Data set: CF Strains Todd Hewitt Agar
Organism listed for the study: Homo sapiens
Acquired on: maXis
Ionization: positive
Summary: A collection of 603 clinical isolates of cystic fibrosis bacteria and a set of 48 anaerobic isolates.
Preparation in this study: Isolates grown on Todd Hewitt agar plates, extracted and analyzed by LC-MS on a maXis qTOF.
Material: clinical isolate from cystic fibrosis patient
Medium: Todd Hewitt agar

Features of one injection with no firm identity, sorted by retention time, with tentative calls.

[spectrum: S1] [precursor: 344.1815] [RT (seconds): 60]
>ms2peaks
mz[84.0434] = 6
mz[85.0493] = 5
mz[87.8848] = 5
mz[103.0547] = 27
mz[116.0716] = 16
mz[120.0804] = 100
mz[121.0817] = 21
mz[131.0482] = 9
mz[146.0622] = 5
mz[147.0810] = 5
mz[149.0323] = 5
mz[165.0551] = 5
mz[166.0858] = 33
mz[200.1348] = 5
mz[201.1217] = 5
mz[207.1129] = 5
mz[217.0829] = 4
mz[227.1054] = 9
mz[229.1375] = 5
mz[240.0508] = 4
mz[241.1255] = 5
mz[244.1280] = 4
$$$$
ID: Formula candidates: C15H26N3O6+ (score 0.15, explains 76%). Small ions: 120.0804 C8H10N+, 116.0716 C5H10NO2+, 103.0547 C8H7+.

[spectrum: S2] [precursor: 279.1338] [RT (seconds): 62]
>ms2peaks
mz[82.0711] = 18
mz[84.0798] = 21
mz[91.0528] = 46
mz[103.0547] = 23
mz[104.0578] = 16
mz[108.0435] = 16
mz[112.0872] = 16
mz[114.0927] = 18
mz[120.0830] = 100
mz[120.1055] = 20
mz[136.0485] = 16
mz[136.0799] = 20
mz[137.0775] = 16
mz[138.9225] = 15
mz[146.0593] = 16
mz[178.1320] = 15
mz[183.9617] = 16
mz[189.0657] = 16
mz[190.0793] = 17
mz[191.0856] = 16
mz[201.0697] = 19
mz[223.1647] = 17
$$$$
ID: Small ions: 103.0547 C8H7+, 84.0798 C5H10N+.

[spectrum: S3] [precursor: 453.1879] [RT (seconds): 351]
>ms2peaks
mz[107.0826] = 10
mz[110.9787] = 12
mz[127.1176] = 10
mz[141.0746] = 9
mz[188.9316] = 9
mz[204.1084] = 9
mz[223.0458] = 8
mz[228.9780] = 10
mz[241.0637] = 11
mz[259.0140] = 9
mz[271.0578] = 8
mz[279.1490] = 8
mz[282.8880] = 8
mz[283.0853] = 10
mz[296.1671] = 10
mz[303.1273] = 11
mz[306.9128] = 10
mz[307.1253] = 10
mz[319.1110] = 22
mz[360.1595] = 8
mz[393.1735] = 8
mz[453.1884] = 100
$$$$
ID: Best ion formula, uncertain: C24H30NaO7+. This ion alone may not settle the call.

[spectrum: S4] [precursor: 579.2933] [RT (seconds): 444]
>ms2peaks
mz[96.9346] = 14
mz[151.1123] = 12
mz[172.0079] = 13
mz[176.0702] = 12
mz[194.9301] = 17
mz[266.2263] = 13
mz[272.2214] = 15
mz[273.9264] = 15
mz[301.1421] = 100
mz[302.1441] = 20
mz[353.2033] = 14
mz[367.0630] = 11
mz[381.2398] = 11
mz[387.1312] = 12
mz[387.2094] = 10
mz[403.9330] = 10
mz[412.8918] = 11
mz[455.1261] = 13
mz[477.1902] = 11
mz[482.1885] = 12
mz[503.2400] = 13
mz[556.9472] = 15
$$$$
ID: Best ion formula, uncertain: C32H44NaO8+. A better scan would help confirm this. Some main peaks are unassigned, so the spectrum may be mixed.

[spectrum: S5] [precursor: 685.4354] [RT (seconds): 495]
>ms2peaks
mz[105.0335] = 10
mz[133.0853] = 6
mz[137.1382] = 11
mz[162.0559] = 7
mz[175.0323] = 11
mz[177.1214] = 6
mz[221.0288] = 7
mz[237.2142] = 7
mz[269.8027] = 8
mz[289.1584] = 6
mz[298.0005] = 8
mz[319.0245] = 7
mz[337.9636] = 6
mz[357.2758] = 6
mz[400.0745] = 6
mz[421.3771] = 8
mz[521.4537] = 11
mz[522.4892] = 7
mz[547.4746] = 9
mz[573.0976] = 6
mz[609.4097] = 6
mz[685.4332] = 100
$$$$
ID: Composition C42H63NaO4P+; not identified further. This ion alone may not settle the call.

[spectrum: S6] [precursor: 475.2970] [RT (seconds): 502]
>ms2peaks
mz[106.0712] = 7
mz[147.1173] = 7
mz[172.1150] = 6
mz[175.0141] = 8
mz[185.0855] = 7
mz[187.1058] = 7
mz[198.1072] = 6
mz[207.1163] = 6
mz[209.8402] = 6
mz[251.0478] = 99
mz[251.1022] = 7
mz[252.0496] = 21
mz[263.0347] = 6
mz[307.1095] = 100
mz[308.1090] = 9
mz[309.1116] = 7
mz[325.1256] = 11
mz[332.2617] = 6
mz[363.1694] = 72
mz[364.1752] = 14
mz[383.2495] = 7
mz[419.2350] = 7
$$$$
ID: Main product ions: 363.1694 C20H28O4P+, 307.1095 C16H20O4P+. [M+H]+ of C28H43O4P; best candidate, uncertain: bis(2,4-ditert-butylphenyl) hydrogen phosphate, CC(C)(C)c1ccc(OP(=O)(O)Oc2ccc(C(C)(C)C)cc2C(C)(C)C)c(C(C)(C)C)c1. Likely class: Organic phosphoric acids and derivatives.
Possible structures for C28H43O4P [M+H]+ (probability): bis(2,4-ditert-butylphenyl) hydrogen phosphate, CC(C)(C)c1ccc(OP(=O)(O)Oc2ccc(C(C)(C)C)cc2C(C)(C)C)c(C(C)(C)C)c1: 66% | something else: 34%

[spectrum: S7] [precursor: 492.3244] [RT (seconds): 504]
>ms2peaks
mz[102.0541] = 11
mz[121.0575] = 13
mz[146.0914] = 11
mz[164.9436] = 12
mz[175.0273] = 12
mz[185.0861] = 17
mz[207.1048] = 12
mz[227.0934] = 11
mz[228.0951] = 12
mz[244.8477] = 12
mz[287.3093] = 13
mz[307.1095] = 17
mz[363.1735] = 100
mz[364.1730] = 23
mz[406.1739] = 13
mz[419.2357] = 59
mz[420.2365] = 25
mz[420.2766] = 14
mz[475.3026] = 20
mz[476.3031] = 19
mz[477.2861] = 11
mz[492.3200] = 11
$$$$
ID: Best ion formula, uncertain: C30H42N3O3+. A better scan would help confirm this.

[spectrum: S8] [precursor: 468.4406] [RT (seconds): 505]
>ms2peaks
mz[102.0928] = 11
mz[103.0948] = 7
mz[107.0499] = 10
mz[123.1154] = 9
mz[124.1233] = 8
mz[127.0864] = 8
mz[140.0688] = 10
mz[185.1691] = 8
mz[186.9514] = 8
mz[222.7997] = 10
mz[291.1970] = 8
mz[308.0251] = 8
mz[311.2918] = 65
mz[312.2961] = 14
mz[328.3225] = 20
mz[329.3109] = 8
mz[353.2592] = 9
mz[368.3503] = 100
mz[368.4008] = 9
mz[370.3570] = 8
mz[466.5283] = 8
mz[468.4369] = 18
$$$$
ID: Assigned ions: 368.3503 C23H46NO2+, 328.3225 C20H42NO2+, 311.2918 C20H39O2+. Best ion formula, uncertain: C29H58NO3+.
Possible structures for C29H57NO3 [M+H]+ (probability): CCCCCCCCCCCCCCCCCC(=O)OCCN1C(C)(C)CC(O)CC1(C)C: 18% | something else: 82%
